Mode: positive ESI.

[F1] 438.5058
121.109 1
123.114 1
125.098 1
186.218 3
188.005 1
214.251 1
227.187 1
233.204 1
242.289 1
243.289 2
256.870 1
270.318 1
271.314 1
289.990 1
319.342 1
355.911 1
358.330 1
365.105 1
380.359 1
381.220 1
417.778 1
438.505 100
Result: Best ion formula, uncertain: C30H64N+. A better scan would help confirm this. Elutes at 588 s.

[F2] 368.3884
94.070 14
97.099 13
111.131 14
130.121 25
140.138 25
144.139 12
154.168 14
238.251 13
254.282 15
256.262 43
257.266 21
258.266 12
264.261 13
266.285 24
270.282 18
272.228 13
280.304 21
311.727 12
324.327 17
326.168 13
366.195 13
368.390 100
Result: Best ion formula, uncertain: C24H50NO+. Some main peaks are unassigned, so the spectrum may be mixed. Elutes at 632 s.

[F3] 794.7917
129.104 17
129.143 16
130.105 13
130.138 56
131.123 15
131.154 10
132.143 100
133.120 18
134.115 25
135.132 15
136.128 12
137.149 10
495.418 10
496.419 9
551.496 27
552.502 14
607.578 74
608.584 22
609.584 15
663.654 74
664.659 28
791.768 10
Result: Low-mass fragments fit 131.154 C7H19N2+. Formula: undetermined. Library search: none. Elutes at 667 s.

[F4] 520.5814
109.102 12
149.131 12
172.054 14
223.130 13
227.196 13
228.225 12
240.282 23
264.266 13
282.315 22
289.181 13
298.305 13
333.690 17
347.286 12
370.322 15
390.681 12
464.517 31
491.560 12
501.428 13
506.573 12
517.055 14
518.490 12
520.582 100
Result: Losses from the precursor: C4H8 to 464.517. Best ion formula, uncertain: C36H74N+. Elutes at 771 s.

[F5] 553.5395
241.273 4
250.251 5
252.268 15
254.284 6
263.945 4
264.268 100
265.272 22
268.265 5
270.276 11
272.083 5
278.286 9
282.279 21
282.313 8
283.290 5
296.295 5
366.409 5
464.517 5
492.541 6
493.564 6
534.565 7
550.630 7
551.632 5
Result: Best ion formula, uncertain: C35H70NO3+. What was isolated is the M+1 isotope of that ion. Elutes at 690 s.

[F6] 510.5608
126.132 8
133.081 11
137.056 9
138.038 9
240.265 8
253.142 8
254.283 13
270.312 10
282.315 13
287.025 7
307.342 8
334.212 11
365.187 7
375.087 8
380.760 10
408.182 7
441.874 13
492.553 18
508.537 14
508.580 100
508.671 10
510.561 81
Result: Best ion formula, uncertain: C34H72NO+. Elutes at 791 s.

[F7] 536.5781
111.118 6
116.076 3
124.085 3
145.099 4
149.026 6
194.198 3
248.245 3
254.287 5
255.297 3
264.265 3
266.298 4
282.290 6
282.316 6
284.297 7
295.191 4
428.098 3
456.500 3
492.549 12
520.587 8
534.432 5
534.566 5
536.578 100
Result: Ion formula C36H74NO+; adduct and structure open. A better scan would help confirm this. Elutes at 602 s.

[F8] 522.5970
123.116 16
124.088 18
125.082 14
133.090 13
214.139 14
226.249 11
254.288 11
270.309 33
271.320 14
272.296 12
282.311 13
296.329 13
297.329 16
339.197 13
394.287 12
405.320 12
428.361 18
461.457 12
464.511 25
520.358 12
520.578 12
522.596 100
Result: Best ion formula, uncertain: C36H76N+. Some main peaks are unassigned, so the spectrum may be mixed. Elutes at 547 s.

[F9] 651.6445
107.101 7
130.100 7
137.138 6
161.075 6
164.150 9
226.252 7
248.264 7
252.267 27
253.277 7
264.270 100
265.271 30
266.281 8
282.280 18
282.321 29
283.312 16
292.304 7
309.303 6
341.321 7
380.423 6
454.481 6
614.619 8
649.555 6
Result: Best ion formula, uncertain: C42H84NO3+. What was isolated is the M+1 isotope of that ion. Elutes at 675 s.

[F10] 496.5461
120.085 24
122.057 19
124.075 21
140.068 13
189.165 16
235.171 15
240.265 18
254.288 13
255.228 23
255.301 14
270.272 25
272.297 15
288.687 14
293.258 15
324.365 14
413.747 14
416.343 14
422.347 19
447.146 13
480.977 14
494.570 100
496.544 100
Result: Best ion formula, uncertain: C33H70NO+. A better scan would help confirm this. Some main peaks are unassigned, so the spectrum may be mixed. Elutes at 532 s.

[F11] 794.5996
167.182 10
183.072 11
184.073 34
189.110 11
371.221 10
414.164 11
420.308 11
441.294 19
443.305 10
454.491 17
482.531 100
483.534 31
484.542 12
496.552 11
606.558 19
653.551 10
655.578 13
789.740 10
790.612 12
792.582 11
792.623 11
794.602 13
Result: A weak lead: PC O-38:5, C46H84NO7P, [M+H]+. A better scan would help confirm this. Elutes at 568 s.

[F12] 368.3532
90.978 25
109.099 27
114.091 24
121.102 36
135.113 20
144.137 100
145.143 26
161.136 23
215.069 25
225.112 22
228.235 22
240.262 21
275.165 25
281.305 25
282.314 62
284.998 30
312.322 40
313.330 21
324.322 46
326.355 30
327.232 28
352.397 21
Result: Best ion formula, uncertain: C23H46NO2+. Elutes at 584 s.

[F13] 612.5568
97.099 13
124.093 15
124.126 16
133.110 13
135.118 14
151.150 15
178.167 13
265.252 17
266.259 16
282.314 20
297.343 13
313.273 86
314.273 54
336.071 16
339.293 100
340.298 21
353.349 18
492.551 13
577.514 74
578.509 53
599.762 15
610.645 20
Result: Ion formula C37H74NO5+; adduct and structure open. Elutes at 748 s.

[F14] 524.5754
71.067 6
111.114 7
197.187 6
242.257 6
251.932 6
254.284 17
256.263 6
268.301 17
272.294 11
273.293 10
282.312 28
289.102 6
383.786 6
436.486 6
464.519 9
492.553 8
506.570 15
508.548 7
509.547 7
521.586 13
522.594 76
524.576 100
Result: Best ion formula, uncertain: C35H74NO+. A better scan would help confirm this. Elutes at 763 s.

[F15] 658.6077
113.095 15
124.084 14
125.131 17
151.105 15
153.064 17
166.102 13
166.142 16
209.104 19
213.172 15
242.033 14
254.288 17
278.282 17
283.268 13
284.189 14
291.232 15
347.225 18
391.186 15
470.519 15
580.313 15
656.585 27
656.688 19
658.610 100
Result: Best ion formula, uncertain: C41H81NNaO3+. This ion alone may not settle the call. Some main peaks are unassigned, so the spectrum may be mixed. Elutes at 715 s.

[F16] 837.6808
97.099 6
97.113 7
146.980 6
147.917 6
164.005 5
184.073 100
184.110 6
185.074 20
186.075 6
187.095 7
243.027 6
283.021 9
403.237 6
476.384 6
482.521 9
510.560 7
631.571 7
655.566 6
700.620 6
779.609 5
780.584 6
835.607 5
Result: A weak lead: SM 44:4;O2, C49H93N2O6P, [M+H]+. A better scan would help confirm this. Elutes at 510 s.

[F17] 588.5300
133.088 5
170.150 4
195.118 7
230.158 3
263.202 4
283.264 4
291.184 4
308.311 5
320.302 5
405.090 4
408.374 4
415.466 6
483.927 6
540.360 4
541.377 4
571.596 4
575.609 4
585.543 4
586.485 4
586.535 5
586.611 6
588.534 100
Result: Best ion formula, uncertain: C36H71NNaO3+. This ion alone may not settle the call. Elutes at 725 s.

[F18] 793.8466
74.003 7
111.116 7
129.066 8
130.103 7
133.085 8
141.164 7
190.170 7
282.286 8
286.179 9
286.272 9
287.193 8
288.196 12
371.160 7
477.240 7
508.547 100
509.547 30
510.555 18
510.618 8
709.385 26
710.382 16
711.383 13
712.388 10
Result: Low-mass fragments fit 141.164 C10H21+, 111.116 C8H15+. Formula: undetermined. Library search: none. Elutes at 760 s.

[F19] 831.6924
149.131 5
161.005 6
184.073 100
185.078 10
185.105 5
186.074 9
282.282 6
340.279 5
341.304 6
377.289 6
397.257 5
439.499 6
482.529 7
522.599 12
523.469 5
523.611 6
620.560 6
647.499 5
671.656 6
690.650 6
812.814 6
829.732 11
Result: Likely the lipid SM 42:1;O3 (C47H95N2O7P, [M+H]+). Elutes at 603 s.

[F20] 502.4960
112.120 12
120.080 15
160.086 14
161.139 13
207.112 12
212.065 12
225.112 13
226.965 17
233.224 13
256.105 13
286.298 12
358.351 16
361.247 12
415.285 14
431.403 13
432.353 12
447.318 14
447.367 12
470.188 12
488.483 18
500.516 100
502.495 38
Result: Low-mass fragments fit 161.139 C6H17N4O+, 120.080 C8H10N+. Formula: undetermined. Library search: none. Elutes at 609 s.

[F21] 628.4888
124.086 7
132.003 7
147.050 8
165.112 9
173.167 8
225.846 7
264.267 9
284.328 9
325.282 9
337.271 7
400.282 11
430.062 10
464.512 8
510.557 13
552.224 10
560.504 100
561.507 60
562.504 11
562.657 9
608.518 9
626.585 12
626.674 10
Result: Low-mass fragments fit 124.086 C6H10N3+. Formula: undetermined. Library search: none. Elutes at 660 s.

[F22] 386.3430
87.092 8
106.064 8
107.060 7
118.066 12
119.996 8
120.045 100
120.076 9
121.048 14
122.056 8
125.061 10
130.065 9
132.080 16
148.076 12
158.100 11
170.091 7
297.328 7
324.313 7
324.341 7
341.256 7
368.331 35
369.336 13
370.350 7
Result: Losses from the precursor: H2O to 368.331. Ion C26H44NO+, likely [M+H]+ of C26H43NO; structure open. A better scan would help confirm this. Elutes at 625 s.
Ranked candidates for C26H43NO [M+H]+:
- 4-nonadecoxybenzonitrile, CCCCCCCCCCCCCCCCCCCOc1ccc(C#N)cc1 (in silico): 0.06
- 18-(1H-indol-3-yl)octadecan-1-ol, OCCCCCCCCCCCCCCCCCCc1c[nH]c2ccccc12: 0.05
- 2-octadecyl-1H-indol-3-ol, CCCCCCCCCCCCCCCCCCc1[nH]c2ccccc2c1O: 0.04
- not listed: 0.85

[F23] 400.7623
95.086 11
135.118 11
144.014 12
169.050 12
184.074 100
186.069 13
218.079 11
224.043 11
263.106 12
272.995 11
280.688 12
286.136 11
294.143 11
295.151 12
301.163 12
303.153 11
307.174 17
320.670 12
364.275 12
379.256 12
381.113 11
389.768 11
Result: Low-mass fragments fit 135.118 C10H15+, 95.086 C7H11+. Formula: undetermined. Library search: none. Elutes at 795 s.

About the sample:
Source given for the study: Pseudomonas aeruginosa group
MS platform: maXis
Health: cystic fibrosis
Setting: pH 8
Material: sputum culture in artificial CF medium
Title: WinCF pH Experiments
Keywords: cystic fibrosis
